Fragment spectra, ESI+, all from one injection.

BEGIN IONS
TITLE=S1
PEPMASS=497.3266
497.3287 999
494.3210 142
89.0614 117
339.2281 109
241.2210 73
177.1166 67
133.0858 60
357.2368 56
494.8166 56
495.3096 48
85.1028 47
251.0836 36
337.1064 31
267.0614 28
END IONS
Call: Fragments with one fitting formula: 89.0614 C4H9O2+, 85.1028 C6H13+. Often a marker: 89.0614 (polyethylene glycol unit); isomers are possible. RT = 7.2 min

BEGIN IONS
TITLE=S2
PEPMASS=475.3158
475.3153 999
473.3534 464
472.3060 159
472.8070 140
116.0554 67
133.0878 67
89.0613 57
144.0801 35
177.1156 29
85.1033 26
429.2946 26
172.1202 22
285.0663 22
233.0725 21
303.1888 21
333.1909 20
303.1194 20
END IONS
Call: Tentative composition C27H43N2O5+. This spectrum alone may not be enough to confirm it. RT = 7.2 min

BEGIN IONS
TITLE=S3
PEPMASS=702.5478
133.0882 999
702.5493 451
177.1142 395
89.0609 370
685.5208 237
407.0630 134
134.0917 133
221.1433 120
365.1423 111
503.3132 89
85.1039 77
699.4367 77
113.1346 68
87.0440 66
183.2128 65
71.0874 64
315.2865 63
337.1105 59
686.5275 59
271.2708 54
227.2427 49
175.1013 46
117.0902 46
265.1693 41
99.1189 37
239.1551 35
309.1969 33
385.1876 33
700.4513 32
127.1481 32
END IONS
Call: Neutral losses: NH3 to 685.5208. Fragments with one fitting formula: 89.0609 C4H9O2+, 87.0440 C4H7O2+, 71.0874 C5H11+. Often a marker: 89.0609 (polyethylene glycol unit); isomers are possible. RT = 7.3 min

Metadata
Sample origin: Homo sapiens
Instrument: maXis
Preparation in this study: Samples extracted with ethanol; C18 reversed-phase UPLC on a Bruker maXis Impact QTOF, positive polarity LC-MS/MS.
Material: feces
Method: C18 RP-UPLC maXis Impact positive mode
Clinical group: healthy late preterm infant
Tags: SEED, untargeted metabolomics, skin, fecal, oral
